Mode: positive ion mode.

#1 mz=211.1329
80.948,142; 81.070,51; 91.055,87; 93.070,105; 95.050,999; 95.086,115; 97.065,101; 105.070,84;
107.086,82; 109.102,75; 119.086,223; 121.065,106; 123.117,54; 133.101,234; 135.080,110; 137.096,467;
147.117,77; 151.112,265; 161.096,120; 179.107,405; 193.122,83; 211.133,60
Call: Ion C12H19O3+, likely [M+H]+ of C12H18O3; structure open. Retention 6.6 min.
Peak formulas, by exact mass: 81.070 C6H9+ (C6H10O3 lost); 91.055 C7H7+ (C5H12O3 lost); 93.070 C7H9+ (C5H10O3 lost); 95.050 C6H7O+ (C6H12O2 lost); 95.086 C7H11+ (C5H8O3 lost); 97.065 C6H9O+ (C6H10O2 lost); 105.070 C8H9+ (C4H10O3 lost); 107.086 C8H11+ (C4H8O3 lost); 109.102 C8H13+ (C4H6O3 lost); 119.086 C9H11+ (C3H8O3 lost); 121.065 C8H9O+ (C4H10O2 lost); 123.117 C9H15+ (C3H4O3 lost); 133.101 C10H13+ (C2H6O3 lost); 135.080 C9H11O+ (C3H8O2 lost); 137.096 C9H13O+ (C3H6O2 lost); 147.117 C11H15+ (CH2O2 + H2O lost); 151.112 C10H15O+ (C2H4O2 lost); 161.096 C11H13O+ (CH6O2 lost); 179.107 C11H15O2+ (CH4O lost); 193.122 C12H17O2+ (H2O lost); 211.133 C12H19O3+ precursor

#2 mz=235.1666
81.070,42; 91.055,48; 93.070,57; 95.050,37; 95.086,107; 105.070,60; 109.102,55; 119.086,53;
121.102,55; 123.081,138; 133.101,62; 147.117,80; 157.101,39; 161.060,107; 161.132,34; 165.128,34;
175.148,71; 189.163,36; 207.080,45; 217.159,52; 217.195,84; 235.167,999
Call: Ion C13H24NaO2+, likely [M+Na]+ of C13H24O2; structure open. Another ion of the same compound would help confirm this. Retention 9.9 min.
Peak formulas, by exact mass: 81.070 C6H9+ (C7H15NaO2 lost); 91.055 C7H7+ (C6H17NaO2 lost); 93.070 C7H9+ (C6H15NaO2 lost); 95.050 C6H7O+ (C7H17NaO lost); 95.086 C7H11+ (C6H13NaO2 lost); 105.070 C8H9+ (C5H15NaO2 lost); 109.102 C8H13+ (C5H11NaO2 lost); 119.086 C9H11+ (C4H13NaO2 lost); 121.102 C9H13+ (C4H11NaO2 lost); 123.081 C8H11O+ (C5H13NaO lost); 133.101 C10H13+ (C3H11NaO2 lost); 147.117 C11H15+ (C2H9NaO2 lost); 161.132 C12H17+ (CH7NaO2 lost); 165.128 C11H17O+ (C2H7NaO lost); 175.148 C13H19+ (H5NaO2 lost); 235.167 C13H24NaO2+ precursor

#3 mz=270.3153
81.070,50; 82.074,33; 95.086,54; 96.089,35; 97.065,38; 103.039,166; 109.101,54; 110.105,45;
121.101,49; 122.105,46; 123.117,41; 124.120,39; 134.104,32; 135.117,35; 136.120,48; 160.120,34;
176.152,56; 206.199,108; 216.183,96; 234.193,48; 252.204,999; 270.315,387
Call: Tentative composition C18H40N+. This spectrum alone may not be enough to confirm it. Much of the strong signal is not assigned to this ion. Retention 9.8 min.

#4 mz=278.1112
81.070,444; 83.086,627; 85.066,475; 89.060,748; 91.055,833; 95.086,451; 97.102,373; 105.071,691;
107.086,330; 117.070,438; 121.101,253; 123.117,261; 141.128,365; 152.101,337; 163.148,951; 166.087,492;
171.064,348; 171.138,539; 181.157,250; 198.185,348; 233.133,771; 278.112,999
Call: Low-mass fragments fit 166.087 C9H12NO2+, 97.102 C7H13+, 95.086 C7H11+, 91.055 C7H7+, 89.060 C4H9O2+, 81.070 C6H9+. No confident formula. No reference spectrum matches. Retention 10.0 min.

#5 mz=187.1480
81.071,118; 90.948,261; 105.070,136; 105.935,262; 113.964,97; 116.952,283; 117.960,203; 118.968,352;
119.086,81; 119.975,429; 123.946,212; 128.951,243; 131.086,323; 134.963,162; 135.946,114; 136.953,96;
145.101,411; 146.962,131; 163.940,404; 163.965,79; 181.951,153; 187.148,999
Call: Tentative composition C14H19+. Much of the strong signal is not assigned to this ion. Retention 9.1 min.

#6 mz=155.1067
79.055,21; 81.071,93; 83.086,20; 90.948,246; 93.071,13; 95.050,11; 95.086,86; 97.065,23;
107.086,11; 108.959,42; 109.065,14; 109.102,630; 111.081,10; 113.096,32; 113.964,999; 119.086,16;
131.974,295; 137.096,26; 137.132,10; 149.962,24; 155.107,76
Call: Ion C9H15O2+, likely [M+H]+ of C9H14O2; structure open. Much of the strong signal is not assigned to this ion. Retention 7.3 min.

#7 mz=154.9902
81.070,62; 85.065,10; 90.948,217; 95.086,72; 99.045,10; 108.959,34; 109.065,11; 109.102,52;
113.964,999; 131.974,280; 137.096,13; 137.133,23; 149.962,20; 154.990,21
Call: Probably not a sample metabolite as such: iron adduct ion, FeC4H7N2O+. Retention 6.5 min.

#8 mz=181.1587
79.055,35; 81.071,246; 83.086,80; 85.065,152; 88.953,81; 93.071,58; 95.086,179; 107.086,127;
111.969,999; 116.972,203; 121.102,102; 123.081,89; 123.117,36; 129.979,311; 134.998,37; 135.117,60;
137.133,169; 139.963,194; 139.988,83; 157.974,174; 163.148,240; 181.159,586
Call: Composition C12H21O+; not identified further. Much of the strong signal is not assigned to this ion. Retention 9.1 min.

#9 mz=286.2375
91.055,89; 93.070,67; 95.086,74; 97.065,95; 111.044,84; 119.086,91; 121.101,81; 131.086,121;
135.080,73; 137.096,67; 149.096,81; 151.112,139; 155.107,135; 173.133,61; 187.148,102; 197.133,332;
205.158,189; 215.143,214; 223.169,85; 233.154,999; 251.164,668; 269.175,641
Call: Composition C16H32NO3+; not identified further. This scan alone may not settle the call. Much of the strong signal is not assigned to this ion. Retention 8.6 min.

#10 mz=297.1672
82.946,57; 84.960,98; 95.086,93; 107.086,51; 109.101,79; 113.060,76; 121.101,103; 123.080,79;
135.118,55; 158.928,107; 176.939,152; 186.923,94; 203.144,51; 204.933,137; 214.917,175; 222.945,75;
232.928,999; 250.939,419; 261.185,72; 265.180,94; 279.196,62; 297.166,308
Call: Reads as inorganic or metal-containing ion. Retention 8.5 min.

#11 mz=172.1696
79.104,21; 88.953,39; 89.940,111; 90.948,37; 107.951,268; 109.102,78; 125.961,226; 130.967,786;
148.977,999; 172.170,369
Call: Tentative composition C10H22NO+. Much of the strong signal is not assigned to this ion. Retention 8.2 min.

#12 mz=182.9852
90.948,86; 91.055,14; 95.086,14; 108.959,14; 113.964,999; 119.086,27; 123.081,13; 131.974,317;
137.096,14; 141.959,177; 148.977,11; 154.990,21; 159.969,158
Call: Reads as inorganic or metal-containing ion. Retention 6.8 min.

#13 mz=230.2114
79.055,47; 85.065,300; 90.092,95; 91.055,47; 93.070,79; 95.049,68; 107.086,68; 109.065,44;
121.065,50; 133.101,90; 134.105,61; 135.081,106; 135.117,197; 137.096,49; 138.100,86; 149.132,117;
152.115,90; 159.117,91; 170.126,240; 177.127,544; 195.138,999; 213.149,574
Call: Ion C13H28NO2+, likely [M+NH4]+ of C13H24O2; structure open. Much of the strong signal is not assigned to this ion. Retention 7.8 min.

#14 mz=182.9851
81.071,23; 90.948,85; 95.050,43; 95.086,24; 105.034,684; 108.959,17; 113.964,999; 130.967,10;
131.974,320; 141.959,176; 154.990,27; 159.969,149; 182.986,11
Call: Reads as inorganic or metal-containing ion. Retention 9.6 min.

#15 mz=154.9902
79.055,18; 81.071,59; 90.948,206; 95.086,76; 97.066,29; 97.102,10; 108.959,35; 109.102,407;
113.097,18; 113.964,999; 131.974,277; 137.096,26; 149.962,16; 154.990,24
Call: Probably not a sample metabolite as such: iron adduct ion, FeC4H7N2O+. Retention 7.3 min.

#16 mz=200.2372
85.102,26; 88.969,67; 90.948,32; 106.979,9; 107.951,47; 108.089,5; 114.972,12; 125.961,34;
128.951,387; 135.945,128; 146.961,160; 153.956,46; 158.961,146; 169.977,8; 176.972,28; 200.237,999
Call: Tentative composition C13H30N+. This spectrum alone may not be enough to confirm it. Retention 9.1 min.

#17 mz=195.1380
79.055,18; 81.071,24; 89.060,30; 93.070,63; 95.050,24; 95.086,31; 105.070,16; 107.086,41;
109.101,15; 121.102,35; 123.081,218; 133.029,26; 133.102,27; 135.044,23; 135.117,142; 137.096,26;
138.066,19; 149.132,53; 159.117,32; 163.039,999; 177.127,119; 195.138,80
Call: Composition C12H19O2+; not identified further. Much of the strong signal is not assigned to this ion. Retention 6.9 min.

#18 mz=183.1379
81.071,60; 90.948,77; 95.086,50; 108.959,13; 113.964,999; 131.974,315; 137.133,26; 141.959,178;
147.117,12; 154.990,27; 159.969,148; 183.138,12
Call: Tentative composition C11H19O2+. May be an in-source fragment. Much of the strong signal is not assigned to this ion. Retention 9.5 min.

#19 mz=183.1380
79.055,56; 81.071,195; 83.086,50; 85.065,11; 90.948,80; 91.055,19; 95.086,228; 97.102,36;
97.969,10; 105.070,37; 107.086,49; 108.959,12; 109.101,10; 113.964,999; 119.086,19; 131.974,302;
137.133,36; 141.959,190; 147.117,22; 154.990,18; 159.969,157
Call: Ion C11H19O2+, likely [M+H]+ of C11H18O2; structure open. Much of the strong signal is not assigned to this ion. Retention 7.3 min.

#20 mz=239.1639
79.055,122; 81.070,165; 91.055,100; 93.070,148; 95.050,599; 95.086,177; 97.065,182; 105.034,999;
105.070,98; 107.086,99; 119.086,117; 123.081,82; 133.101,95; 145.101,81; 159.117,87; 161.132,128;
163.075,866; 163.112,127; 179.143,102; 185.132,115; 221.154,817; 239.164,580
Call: Ion C14H23O3+, likely [M+H]+ of C14H22O3; structure open. Retention 7.5 min.
Peak formulas, by exact mass: 79.055 C6H7+ (C8H16O3 lost); 81.070 C6H9+ (C8H14O3 lost); 91.055 C7H7+ (C7H16O3 lost); 93.070 C7H9+ (C7H14O3 lost); 95.050 C6H7O+ (C8H16O2 lost); 95.086 C7H11+ (C7H12O3 lost); 97.065 C6H9O+ (C8H14O2 lost); 105.034 C7H5O+ (C7H18O2 lost); 105.070 C8H9+ (C6H14O3 lost); 107.086 C8H11+ (C6H12O3 lost); 119.086 C9H11+ (C5H12O3 lost); 123.081 C8H11O+ (C6H12O2 lost); 133.101 C10H13+ (C4H10O3 lost); 145.101 C11H13+ (C3H10O3 lost); 159.117 C12H15+ (C2H8O3 lost); 161.132 C12H17+ (C2H6O3 lost); 163.112 C11H15O+ (C3H8O2 lost); 179.143 C12H19O+ (C2H4O2 lost); 185.132 C14H17+ (3 H2O lost); 221.154 C14H21O2+ (H2O lost); 239.164 C14H23O3+ precursor

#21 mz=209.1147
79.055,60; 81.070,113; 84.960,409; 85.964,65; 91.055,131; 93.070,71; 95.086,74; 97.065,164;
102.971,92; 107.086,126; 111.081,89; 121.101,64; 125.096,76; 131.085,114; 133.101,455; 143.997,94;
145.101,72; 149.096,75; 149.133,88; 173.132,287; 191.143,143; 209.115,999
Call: Tentative composition C10H18NaO3+. Retention 7.5 min.
Peak formulas, by exact mass: 79.055 C6H7+ (C4H11NaO3 lost); 81.070 C6H9+ (C4H9NaO3 lost); 91.055 C7H7+ (C3H11NaO3 lost); 93.070 C7H9+ (C3H9NaO3 lost); 95.086 C7H11+ (C3H7NaO3 lost); 97.065 C6H9O+ (C4H9NaO2 lost); 107.086 C8H11+ (C2H7NaO3 lost); 111.081 C7H11O+ (C3H7NaO2 lost); 121.101 C9H13+ (CH5NaO3 lost); 125.096 C8H13O+ (C2H5NaO2 lost); 131.085 C10H11+ (H7NaO3 lost); 133.101 C10H13+ (H5NaO3 lost); 149.096 C10H13O+ (H5NaO2 lost); 209.115 C10H18NaO3+ precursor
Chance of each structure for C10H18O3 [M+Na]+: 10-oxocapric acid, O=CCCCCCCCCC(=O)O (0.04); Epomediol, CC1(C)OC2(C)C(O)CC1CC2O (0.04); 9-oxo capric acid, CC(=O)CCCCCCCC(=O)O (0.03); other (0.89)

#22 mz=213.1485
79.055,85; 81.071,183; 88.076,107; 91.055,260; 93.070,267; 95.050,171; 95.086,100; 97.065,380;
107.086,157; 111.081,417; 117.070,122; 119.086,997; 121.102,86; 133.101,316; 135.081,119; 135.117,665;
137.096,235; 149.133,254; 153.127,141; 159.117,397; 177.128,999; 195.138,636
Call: Ion C12H21O3+, likely [M+H]+ of C12H20O3; structure open. Retention 6.5 min.
Peak formulas, by exact mass: 79.055 C6H7+ (C6H14O3 lost); 81.071 C6H9+ (C6H12O3 lost); 91.055 C7H7+ (C5H14O3 lost); 93.070 C7H9+ (C5H12O3 lost); 95.050 C6H7O+ (C6H14O2 lost); 95.086 C7H11+ (C5H10O3 lost); 97.065 C6H9O+ (C6H12O2 lost); 107.086 C8H11+ (C4H10O3 lost); 111.081 C7H11O+ (C5H10O2 lost); 117.070 C9H9+ (C3H12O3 lost); 119.086 C9H11+ (C3H10O3 lost); 121.102 C9H13+ (C3H8O3 lost); 133.101 C10H13+ (C2H8O3 lost); 135.081 C9H11O+ (C3H10O2 lost); 135.117 C10H15+ (C2H6O3 lost); 137.096 C9H13O+ (C3H8O2 lost); 149.133 C11H17+ (CH2O2 + H2O lost); 153.127 C10H17O+ (C2H4O2 lost); 159.117 C12H15+ (3 H2O lost); 177.128 C12H17O+ (2 H2O lost); 195.138 C12H19O2+ (H2O lost)

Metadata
Acquired on: Q Exactive
Run type: blank
Dataset: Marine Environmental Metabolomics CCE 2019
